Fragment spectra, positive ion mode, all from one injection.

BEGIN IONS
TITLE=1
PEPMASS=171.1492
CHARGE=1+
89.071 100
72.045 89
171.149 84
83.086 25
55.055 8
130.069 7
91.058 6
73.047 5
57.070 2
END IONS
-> Likely formula C9H18N2O ([M+H]+, ion C9H19N2O+). Estimated probability 0.90. Elutes at 10 s.
Fragment ions: m/z 171.149 precursor | m/z 89.071 C3H9N2O+ (loss of C6H10) | m/z 83.086 C6H11+ (loss of C3H8N2O) | m/z 72.045 C3H6NO+ (loss of C6H13N) | m/z 55.055 C4H7+
Candidates for C9H18N2O [M+H]+, with the chance of each: 3-Cyclohexyl-1,1-dimethylurea, CN(C)C(=O)NC1CCCCC1 (0.14) | not listed (0.86)

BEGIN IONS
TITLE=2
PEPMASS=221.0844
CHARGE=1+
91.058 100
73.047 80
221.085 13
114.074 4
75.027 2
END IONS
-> Likely metal adduct ion. Estimated probability 0.97. Elutes at 9 s.

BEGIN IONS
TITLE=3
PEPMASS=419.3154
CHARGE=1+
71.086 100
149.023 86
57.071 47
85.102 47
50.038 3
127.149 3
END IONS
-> Likely formula C26H42O4 ([M+H]+, ion C26H43O4+). Likely class: Benzene and substituted derivatives. Estimated probability 0.98. Elutes at 9 s.
Fragment ions: m/z 149.023 C8H5O3+ | m/z 85.102 C6H13+ | m/z 71.086 C5H11+ | m/z 57.071 C4H9+
Candidates for C26H42O4 [M+H]+, with the chance of each: Diisononyl phthalate, CC(C)CCCCCCOC(=O)c1ccccc1C(=O)OCCCCCCC(C)C (0.30) | Bis(3,5,5-trimethylhexyl) phthalate, CC(CCOC(=O)c1ccccc1C(=O)OCCC(C)CC(C)(C)C)CC(C)(C)C (0.05) | bis(2,4-dimethylheptyl) benzene-1,2-dicarboxylate, CCCC(C)CC(C)COC(=O)c1ccccc1C(=O)OCC(C)CC(C)CCC (0.03) | not listed (0.62)

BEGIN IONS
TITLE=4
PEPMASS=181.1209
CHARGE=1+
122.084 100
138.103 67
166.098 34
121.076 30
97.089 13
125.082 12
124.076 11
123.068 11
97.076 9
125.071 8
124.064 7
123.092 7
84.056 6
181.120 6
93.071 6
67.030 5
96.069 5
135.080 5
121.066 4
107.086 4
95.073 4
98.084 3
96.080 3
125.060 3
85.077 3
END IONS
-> Small ions: 166.098 C8H12N3O+, 138.103 C7H12N3+, 124.076 C7H10NO+, 123.092 C7H11N2+, 121.076 C7H9N2+, 84.056 C3H6N3+. No confident formula. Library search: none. Elutes at 5 s.

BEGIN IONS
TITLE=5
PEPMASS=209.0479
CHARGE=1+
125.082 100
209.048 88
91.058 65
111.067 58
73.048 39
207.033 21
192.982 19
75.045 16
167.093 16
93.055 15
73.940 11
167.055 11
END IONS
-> Likely metal adduct ion. A better scan would help confirm this. Estimated probability 0.95. Elutes at 4 s.

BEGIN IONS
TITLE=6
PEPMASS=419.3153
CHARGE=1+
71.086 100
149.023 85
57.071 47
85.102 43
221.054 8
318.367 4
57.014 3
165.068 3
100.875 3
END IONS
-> Likely formula C26H42O4 ([M+H]+, ion C26H43O4+). Estimated probability 0.98. Elutes at 4 s.
Fragment ions: m/z 149.023 C8H5O3+ | m/z 85.102 C6H13+ | m/z 71.086 C5H11+ | m/z 57.071 C4H9+
Candidates for C26H42O4 [M+H]+, with the chance of each: Diisononyl phthalate, CC(C)CCCCCCOC(=O)c1ccccc1C(=O)OCCCCCCC(C)C (0.30) | Bis(3,5,5-trimethylhexyl) phthalate, CC(CCOC(=O)c1ccccc1C(=O)OCCC(C)CC(C)(C)C)CC(C)(C)C (0.05) | bis(2,4-dimethylheptyl) benzene-1,2-dicarboxylate, CCCC(C)CC(C)COC(=O)c1ccccc1C(=O)OCC(C)CC(C)CCC (0.03) | not listed (0.62)

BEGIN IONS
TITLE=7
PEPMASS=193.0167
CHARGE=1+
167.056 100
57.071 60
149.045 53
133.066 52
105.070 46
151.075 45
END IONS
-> Likely siloxane background ion. Estimated probability 0.95. Elutes at 8 s.

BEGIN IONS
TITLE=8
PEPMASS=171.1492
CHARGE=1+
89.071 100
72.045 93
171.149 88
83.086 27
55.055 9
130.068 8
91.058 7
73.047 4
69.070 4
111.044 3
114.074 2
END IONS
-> Likely formula C9H18N2O ([M+H]+, ion C9H19N2O+). Estimated probability 0.89. Elutes at 4 s.
Fragment ions: m/z 171.149 precursor | m/z 89.071 C3H9N2O+ (loss of C6H10) | m/z 83.086 C6H11+ (loss of C3H8N2O) | m/z 72.045 C3H6NO+ (loss of C6H13N) | m/z 55.055 C4H7+
Candidates for C9H18N2O [M+H]+, with the chance of each: 3-Cyclohexyl-1,1-dimethylurea, CN(C)C(=O)NC1CCCCC1 (0.14) | not listed (0.86)

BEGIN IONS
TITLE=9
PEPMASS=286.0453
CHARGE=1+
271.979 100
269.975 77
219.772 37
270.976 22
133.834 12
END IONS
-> Likely inorganic or metal-containing ion. Estimated probability 0.65. Elutes at 12 s.

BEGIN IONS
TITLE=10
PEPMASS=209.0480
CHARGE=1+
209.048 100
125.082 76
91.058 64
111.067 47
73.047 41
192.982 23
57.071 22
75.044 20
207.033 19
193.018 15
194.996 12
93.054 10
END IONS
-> Likely metal adduct ion. Estimated probability 0.97. Elutes at 10 s.

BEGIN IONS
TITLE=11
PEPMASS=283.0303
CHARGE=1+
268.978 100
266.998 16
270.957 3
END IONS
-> Likely inorganic or metal-containing ion. Estimated probability 0.80. Elutes at 8 s.

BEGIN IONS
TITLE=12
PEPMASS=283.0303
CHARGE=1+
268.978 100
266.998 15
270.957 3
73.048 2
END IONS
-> Likely inorganic or metal-containing ion. Estimated probability 0.80. Elutes at 14 s.

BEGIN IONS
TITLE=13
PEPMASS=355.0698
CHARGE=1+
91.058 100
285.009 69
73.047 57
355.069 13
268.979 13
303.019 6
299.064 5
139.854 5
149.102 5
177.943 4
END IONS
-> Likely siloxane background ion. Estimated probability 0.95. Elutes at 6 s.

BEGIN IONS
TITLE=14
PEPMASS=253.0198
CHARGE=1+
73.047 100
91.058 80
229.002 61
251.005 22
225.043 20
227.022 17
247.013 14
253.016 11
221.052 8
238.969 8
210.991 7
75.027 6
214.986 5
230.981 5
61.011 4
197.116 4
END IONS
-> Reads as iron adduct ion (FeC7H17O4S+). Estimated probability 0.92. Elutes at 9 s.

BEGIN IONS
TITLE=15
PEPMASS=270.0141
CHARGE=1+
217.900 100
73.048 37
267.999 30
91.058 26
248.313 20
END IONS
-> Likely siloxane background ion. A better scan would help confirm this. Estimated probability 0.93. Elutes at 5 s.

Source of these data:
Source given for the study: environmental samples
Mass spectrometer: Q Exactive HF
Preparation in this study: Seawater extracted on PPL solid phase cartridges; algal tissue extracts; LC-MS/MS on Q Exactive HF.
Run details: extract: PPL solid phase extraction; material: seawater dissolved organic matter; water position: Benthos; setting: kelp forest site 1
Title: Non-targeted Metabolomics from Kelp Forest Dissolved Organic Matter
